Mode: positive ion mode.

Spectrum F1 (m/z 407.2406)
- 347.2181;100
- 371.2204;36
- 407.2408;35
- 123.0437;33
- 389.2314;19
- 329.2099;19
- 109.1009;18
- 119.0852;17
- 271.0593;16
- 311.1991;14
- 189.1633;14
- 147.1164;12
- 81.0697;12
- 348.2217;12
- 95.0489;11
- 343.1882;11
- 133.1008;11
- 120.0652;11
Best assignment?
Likely formula C23H34O6 ([M+H]+, ion C23H35O6+). RT = 5.3 min.
Peak formulas, by exact mass: 81.0697: C6H9+; 95.0489: C6H7O+; 109.1009: C8H13+; 119.0852: C9H11+; 123.0437: C7H7O2+; 133.1008: C10H13+; 147.1164: C11H15+; 189.1633: C14H21+; 311.1991: C21H27O2+ (loss of C2H8O4); 329.2099: C21H29O3+ (loss of C2H6O3); 343.1882: C21H27O4+ (loss of C2H8O2); 371.2204: C23H31O4+ (loss of 2 H2O); 389.2314: C23H33O5+ (loss of H2O); 407.2408: C23H35O6+ precursor

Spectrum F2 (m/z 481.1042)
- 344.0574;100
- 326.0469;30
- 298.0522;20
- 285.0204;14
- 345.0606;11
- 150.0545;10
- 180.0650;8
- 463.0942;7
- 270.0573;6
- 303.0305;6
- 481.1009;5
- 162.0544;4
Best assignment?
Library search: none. Formula candidates: C16H25N4O9S2+ (score 0.16, explains 95%); C18H22N2NaO12+ (score 0.13, explains 91%). RT = 5.3 min

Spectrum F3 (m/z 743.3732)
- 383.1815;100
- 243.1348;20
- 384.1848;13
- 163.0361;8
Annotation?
Best ion formula, uncertain: C42H56NaO10+. Likely class: Naphthopyrans. RT = 5.3 min.
Peak formulas, by exact mass: 163.0361: C7H8NaO3+; 243.1348: C14H20NaO2+; 383.1815: C21H28NaO5+

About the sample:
Sample origin: Alternaria
Mass spectrometer: Q Exactive
Preparation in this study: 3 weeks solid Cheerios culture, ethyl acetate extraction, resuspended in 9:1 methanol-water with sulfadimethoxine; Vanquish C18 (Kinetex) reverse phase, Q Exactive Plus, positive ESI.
Extract: ethyl acetate
Material: fungal culture extract
Method: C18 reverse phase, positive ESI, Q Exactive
Time: 3 weeks
Study: Chemical and Genetic Fungal Diversity
